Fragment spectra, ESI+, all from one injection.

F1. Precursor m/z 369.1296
369.1305 100 C19H22NaO6+ precursor
267.0628 30 C14H12NaO4+
285.0738 15 C14H14NaO5+
203.0694 5 C12H11O3+
268.0648 5
175.0387 2 C10H7O3+
286.0749 2
204.0717 1
125.0566 1
269.0697 1
-> [M+Na]+ of C19H22O6; a weak lead is CC(C)CC(=O)OC1c2c(ccc3ccc(=O)oc23)OC(C)(C)C1O or something close to it. Likely class: Coumarins and derivatives. (p = 0.51). It comes off at 5.8 min.
Ranked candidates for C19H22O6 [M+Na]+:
- CCC(C)C(=O)OC1c2c(ccc3ccc(=O)oc23)OC(C)(C)C1O 8%
- CC(C)CC(=O)OC1c2c(ccc3ccc(=O)oc23)OC(C)(C)C1O 4%
- CCC(C)C(=O)OC1C(O)c2c(ccc3ccc(=O)oc23)OC1(C)C 4%
- other 84%

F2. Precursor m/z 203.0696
203.0695 100 C12H11O3+ precursor
175.0385 36 C10H7O3+
147.0437 8 C9H7O2+
176.0416 4
119.0491 2 C8H7O+
147.0795 2
181.0880 2
129.0717 1
91.0536 1
148.0473 1
155.0646 1
171.0615 1
144.0553 1
128.0612 1
-> C12H11O3+; most likely C12H10O3 as [M+H]+. No structure assigned. This scan alone may not settle the call. (p = 0.74). It comes off at 5.8 min.

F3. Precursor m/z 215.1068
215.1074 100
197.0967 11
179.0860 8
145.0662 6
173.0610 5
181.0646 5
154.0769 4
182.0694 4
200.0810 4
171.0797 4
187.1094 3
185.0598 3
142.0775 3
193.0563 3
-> The ion is C14H15O2+. It comes off at 5.8 min.

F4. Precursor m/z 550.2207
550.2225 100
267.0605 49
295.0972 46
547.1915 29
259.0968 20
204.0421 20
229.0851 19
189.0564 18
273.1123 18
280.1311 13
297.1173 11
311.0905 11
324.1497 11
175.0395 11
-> No confident formula. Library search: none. It comes off at 6.2 min.

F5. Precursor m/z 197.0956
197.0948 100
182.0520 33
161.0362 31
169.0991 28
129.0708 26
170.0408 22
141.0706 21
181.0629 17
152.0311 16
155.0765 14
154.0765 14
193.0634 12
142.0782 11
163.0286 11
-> Ion formula probably C14H13O+. May be an in-source fragment. It comes off at 6.2 min.

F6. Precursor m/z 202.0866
202.0865 100 C12H12NO2+ precursor
144.0811 40 C10H10N+
172.0762 30 C11H10NO+
173.0789 9
145.0827 7
115.0536 4 C9H7+
174.0896 3
143.0737 2
131.0507 2
186.0555 2
147.1167 2
142.0639 1
177.0447 1
178.0562 1
-> Ion formula probably C12H12NO2+. This spectrum alone may not be enough to confirm it. (p = 0.78). It comes off at 6.2 min.

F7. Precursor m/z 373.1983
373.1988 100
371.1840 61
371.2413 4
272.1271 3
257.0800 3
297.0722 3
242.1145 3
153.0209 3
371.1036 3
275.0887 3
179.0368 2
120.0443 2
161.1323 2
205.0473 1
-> Ion formula probably C20H30NaO5+. It comes off at 6.3 min.

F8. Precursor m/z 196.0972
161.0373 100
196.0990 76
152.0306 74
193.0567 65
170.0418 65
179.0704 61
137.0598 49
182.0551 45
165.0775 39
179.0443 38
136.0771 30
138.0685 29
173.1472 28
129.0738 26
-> Losses from the precursor: NH3 to 179.0704, C2H4O2 to 136.0771. No confident formula. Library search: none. It comes off at 6.4 min.

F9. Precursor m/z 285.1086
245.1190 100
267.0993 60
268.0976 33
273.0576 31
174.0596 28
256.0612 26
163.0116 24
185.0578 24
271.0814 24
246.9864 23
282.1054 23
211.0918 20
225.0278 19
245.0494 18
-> Ion formula probably C15H18NaO4+. This scan alone may not settle the call. Some main peaks are unassigned, so the spectrum may be mixed. It comes off at 6.6 min.

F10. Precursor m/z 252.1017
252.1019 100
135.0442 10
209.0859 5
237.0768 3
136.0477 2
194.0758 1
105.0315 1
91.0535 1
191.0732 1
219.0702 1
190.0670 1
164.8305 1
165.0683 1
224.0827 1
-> By mass alone: 91.0535 C7H7+. No confident formula. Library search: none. It comes off at 6.8 min.

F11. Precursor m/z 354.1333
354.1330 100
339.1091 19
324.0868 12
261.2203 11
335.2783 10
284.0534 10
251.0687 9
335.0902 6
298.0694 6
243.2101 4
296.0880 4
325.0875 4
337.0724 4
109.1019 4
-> The ion is C20H20NO5+. This scan alone may not settle the call. It comes off at 6.8 min.

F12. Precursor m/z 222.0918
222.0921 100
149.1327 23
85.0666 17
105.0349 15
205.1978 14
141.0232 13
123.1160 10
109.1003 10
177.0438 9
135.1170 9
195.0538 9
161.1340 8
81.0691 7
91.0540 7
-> Ion formula probably C15H12NO+. This scan alone may not settle the call. It comes off at 6.8 min.

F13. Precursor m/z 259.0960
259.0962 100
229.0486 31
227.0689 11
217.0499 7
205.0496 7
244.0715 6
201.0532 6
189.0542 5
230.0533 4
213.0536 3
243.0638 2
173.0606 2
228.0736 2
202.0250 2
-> Losses from the precursor: CH4O to 227.0689, C3H6 to 217.0499, C2H6O to 213.0536. Tentative formulas, best first: C10H16ClN4O2+ (72% of fragment height). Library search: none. It comes off at 6.9 min.

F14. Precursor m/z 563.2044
335.1263 100
251.0686 35 C14H12NaO3+
336.1310 26
353.1369 20
354.1418 7
252.0722 6
339.2143 5
269.0801 5 C16H13O4+
337.1378 4
455.6693 4
413.1327 2
199.1701 2
-> C33H32NaO7+; most likely C33H32O7 as [M+Na]+. No structure assigned. Likely class: Coumarins and derivatives. (p = 0.83). It comes off at 7.0 min.

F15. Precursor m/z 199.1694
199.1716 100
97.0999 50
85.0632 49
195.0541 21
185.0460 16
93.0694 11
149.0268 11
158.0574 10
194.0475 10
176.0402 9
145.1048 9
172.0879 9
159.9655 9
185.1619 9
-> No confident formula. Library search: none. It comes off at 7.0 min.

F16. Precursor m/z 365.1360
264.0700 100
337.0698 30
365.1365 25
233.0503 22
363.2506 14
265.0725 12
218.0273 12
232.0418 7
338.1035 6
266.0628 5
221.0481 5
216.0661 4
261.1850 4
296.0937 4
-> The ion is C20H22NaO5+. This ion alone may not settle the call. Some main peaks are unassigned, so the spectrum may be mixed. It comes off at 7.0 min.

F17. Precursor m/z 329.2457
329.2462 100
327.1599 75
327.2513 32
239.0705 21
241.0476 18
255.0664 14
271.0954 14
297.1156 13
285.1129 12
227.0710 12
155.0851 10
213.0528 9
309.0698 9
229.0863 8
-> Ion formula probably C22H33O2+. May be an in-source fragment. Some main peaks are unassigned, so the spectrum may be mixed. It comes off at 7.1 min.

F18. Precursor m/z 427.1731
427.1748 100 C22H28NaO7+ precursor
219.0660 60 C12H11O4+
325.1049 32 C17H18NaO5+
326.1069 9
220.0684 7
85.0642 5 C5H9O+
201.0546 4 C12H9O3+
303.1231 4 C17H19O5+
425.2113 3
144.0757 3
229.0865 3 C14H13O3+
187.0366 2
286.0685 2
257.1578 2
-> Ion formula probably C22H28NaO7+. (p = 0.87). It comes off at 7.1 min.

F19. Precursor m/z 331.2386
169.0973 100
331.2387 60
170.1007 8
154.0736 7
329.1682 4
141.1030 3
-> By mass alone: 169.0973 C8H13N2O2+. Tentative formulas, best first: C20H31N2O2+ (46% of fragment height). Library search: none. It comes off at 7.3 min.

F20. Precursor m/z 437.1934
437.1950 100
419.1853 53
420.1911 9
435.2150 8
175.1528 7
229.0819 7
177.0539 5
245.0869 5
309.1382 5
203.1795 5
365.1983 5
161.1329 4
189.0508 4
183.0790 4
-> Ion formula probably C24H30NaO6+. It comes off at 7.4 min.

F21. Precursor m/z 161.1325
161.1328 100 C12H17+ precursor
119.0855 23 C9H11+
105.0697 12 C8H9+
133.1027 11
91.0536 11 C7H7+
81.0699 8 C6H9+
79.0541 5 C6H7+
93.0675 4
117.0686 3
120.0968 3
115.0574 3
95.0856 2 C7H11+
118.0701 2
132.0877 2
-> The ion is C12H17+. This scan alone may not settle the call. (p = 0.98). It comes off at 7.5 min.

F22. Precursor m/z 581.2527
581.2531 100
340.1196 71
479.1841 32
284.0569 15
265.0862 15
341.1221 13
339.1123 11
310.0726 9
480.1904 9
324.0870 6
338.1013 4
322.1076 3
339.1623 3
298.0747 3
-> Tentative formulas, best first: C28H41N2O9S+ (97% of fragment height). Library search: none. It comes off at 7.6 min.

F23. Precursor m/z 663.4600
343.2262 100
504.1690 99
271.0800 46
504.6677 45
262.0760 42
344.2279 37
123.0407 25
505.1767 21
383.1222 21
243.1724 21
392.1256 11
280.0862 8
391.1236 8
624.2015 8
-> The ion is C40H64NaO6+. Some main peaks are unassigned, so the spectrum may be mixed. It comes off at 7.7 min.

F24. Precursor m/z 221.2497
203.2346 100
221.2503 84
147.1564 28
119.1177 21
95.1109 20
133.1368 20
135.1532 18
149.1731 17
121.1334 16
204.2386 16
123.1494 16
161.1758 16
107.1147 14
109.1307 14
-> No confident formula. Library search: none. It comes off at 7.9 min.

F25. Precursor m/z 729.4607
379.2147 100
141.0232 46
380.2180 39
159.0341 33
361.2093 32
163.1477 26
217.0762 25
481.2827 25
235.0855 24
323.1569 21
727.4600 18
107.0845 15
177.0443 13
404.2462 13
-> By mass alone: 163.1477 C12H19+. No confident formula. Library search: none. It comes off at 8.0 min.

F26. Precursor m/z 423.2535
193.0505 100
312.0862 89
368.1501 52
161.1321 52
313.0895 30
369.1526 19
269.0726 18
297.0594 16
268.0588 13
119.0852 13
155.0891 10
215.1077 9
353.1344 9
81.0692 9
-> Ion formula probably C27H35O4+. Some main peaks are unassigned, so the spectrum may be mixed. It comes off at 8.1 min.

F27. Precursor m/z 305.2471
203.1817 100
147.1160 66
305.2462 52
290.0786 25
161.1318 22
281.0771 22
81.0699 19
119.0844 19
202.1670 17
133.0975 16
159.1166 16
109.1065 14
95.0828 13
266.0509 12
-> Ion formula probably C20H33O2+. Some main peaks are unassigned, so the spectrum may be mixed. It comes off at 8.1 min.

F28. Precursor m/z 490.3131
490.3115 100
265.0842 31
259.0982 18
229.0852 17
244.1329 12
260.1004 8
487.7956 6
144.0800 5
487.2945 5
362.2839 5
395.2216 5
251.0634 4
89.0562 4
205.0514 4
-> No confident formula. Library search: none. It comes off at 8.2 min.

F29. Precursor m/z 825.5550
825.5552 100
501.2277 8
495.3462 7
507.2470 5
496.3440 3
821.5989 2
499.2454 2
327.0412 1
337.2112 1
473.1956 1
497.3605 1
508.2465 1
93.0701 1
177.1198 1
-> By mass alone: 93.0701 C7H9+. No confident formula. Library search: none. It comes off at 8.2 min.

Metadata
Organism or sample type: Citrus sinensis
Instrument: maXis 4G
Preparation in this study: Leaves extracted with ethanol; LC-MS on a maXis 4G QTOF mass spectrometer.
Sample metadata: method: maXis 4G LC-MS; material: leaf; extract: ethanol
Project: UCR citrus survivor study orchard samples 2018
